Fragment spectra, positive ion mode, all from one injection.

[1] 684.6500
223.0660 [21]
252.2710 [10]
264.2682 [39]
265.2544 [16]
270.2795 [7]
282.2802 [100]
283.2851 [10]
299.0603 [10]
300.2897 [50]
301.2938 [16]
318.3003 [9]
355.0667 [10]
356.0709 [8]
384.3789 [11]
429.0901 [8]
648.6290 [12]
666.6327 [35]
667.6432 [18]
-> A weak lead: Cer 42:0;O4, C42H85NO5, [M+H]+. RT = 9.2 min.
Fragment ions: 648.6290 = C42H82NO3+ loss of 2 H2O; 318.3003 = C18H40NO3+; 300.2897 = C18H38NO2+; 282.2802 = C18H36NO+; 270.2795 = C17H36NO+; 265.2544 = C18H33O+; 264.2682 = C18H34N+; 252.2710 = C17H34N+

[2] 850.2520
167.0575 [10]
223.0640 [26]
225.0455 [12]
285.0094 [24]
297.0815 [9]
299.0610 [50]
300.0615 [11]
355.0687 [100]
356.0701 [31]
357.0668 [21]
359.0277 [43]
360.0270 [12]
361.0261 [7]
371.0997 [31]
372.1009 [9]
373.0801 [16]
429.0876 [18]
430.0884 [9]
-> Reads as siloxane background ion. RT = 9.4 min

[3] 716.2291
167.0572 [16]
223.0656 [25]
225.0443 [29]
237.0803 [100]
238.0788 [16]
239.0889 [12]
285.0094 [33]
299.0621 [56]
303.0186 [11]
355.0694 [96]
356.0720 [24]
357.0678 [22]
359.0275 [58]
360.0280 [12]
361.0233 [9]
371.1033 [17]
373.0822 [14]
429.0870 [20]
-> Reads as siloxane background ion. RT = 9.3 min

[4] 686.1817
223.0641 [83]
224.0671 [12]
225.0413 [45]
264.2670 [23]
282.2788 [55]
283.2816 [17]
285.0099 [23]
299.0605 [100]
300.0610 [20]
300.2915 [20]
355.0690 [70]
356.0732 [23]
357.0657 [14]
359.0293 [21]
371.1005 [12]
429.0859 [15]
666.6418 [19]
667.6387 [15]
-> Reads as siloxane background ion. RT = 9.2 min

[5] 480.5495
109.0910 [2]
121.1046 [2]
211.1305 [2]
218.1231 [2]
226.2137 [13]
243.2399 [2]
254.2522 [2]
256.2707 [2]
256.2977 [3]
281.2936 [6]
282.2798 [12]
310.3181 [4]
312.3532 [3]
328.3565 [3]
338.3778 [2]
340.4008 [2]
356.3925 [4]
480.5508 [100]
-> Best ion formula, uncertain: C33H70N+. A better scan would help confirm this. RT = 9.1 min

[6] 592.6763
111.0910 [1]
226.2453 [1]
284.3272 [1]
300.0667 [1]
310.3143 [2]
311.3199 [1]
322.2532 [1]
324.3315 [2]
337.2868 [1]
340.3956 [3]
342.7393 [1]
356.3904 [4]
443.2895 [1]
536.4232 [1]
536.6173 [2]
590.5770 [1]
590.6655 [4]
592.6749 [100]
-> Best ion formula, uncertain: C41H86N+. RT = 9.0 min

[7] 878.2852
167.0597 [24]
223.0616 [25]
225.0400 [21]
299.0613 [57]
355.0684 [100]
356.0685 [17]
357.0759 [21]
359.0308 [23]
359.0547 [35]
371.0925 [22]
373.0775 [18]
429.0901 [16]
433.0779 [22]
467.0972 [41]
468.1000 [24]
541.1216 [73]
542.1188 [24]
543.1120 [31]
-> Reads as siloxane background ion. A better scan would help confirm this. RT = 9.4 min

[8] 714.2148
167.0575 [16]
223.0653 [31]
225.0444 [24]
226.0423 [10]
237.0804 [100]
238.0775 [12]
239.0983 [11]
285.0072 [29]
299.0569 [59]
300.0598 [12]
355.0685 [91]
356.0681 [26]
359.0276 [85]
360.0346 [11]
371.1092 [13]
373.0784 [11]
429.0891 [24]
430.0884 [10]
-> Reads as siloxane background ion. RT = 9.3 min

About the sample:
Mass spectrometer: impact
Run type: blank
Study: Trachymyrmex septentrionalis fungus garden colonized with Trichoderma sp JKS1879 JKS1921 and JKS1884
Keywords: Fungus garden, Trichoderma
MassIVE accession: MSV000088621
